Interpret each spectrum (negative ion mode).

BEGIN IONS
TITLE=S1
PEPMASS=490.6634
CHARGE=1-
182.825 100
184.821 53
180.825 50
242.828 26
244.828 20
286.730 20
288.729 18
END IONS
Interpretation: Likely inorganic or metal-containing ion. (p = 0.80). It comes off at 29 s.

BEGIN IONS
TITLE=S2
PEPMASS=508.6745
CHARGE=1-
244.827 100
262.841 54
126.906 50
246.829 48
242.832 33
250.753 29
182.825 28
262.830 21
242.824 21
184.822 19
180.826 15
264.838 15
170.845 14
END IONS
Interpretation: Likely inorganic or metal-containing ion. (p = 0.80). It comes off at 31 s.

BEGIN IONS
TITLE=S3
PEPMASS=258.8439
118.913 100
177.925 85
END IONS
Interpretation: Likely inorganic or metal-containing ion. A better scan would help confirm this. (p = 0.78). It comes off at 34 s.

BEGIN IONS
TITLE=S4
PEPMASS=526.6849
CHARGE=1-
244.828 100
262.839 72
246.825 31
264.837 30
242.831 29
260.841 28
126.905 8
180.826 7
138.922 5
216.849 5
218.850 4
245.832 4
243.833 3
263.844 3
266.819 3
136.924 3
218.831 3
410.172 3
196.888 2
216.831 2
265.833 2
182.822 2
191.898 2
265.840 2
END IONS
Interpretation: Likely inorganic or metal-containing ion. (p = 0.80). It comes off at 31 s.

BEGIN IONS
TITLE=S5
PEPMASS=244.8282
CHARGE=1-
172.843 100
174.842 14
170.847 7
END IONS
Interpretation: Likely inorganic or metal-containing ion. (p = 0.80). It comes off at 31 s.

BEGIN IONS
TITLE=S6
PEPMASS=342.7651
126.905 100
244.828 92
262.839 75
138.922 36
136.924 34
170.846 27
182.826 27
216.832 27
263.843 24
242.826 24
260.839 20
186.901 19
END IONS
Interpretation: Likely inorganic or metal-containing ion. A better scan would help confirm this. (p = 0.78). It comes off at 29 s.

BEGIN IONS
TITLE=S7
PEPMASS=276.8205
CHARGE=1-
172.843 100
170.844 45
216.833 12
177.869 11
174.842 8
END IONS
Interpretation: Likely inorganic or metal-containing ion. (p = 0.80). It comes off at 29 s.

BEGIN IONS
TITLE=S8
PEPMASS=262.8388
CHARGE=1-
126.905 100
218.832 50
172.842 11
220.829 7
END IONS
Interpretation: Likely inorganic or metal-containing ion. (p = 0.80). It comes off at 30 s.

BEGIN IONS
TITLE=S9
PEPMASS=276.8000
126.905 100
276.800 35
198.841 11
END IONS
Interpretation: Likely inorganic or metal-containing ion. A better scan would help confirm this. (p = 0.78). It comes off at 40 s.

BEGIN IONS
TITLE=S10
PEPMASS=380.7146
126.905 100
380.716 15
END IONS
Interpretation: Likely inorganic or metal-containing ion. A better scan would help confirm this. (p = 0.78). It comes off at 34 s.

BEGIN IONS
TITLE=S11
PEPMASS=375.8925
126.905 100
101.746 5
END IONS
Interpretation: Likely inorganic or metal-containing ion. A better scan would help confirm this. (p = 0.78). It comes off at 38 s.

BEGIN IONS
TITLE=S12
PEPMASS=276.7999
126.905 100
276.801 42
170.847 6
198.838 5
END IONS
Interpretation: Likely inorganic or metal-containing ion. (p = 0.80). It comes off at 41 s.

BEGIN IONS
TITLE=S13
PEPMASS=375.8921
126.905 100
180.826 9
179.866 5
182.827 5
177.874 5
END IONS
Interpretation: Likely inorganic or metal-containing ion. (p = 0.80). It comes off at 37 s.

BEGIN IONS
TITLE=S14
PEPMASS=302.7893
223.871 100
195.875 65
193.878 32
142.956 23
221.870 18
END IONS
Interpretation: Likely inorganic or metal-containing ion. (p = 0.80). It comes off at 35 s.

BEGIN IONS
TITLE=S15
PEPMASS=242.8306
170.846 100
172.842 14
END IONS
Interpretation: Tentative composition C3HBr2O3-. A better scan would help confirm this. (p = 0.70). It comes off at 33 s.
Annotated peaks: m/z 170.846 CHBr2- loss of C2O3
Possible structures for C3H2Br2O3 [M-H]- (probability): 3,3-dibromo-2-oxopropanoic acid, O=C(O)C(=O)C(Br)Br, p=18% | not listed, p=82%

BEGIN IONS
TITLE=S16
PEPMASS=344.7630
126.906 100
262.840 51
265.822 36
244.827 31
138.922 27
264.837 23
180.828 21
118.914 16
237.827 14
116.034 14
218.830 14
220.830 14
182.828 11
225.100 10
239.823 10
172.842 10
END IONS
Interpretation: Likely inorganic or metal-containing ion. (p = 0.80). It comes off at 31 s.

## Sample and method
Organism: Asparagopsis taxiformis
Instrument: Bruker timsTOF
Preparation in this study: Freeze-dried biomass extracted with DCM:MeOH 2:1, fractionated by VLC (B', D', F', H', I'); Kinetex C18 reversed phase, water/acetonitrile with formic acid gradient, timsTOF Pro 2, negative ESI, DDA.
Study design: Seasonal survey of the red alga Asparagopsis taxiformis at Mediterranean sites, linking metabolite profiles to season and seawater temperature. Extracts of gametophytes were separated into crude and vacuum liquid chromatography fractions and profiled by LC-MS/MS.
Sampling year: 2023
Material: gametophyte thalli
Time: Summer
Study: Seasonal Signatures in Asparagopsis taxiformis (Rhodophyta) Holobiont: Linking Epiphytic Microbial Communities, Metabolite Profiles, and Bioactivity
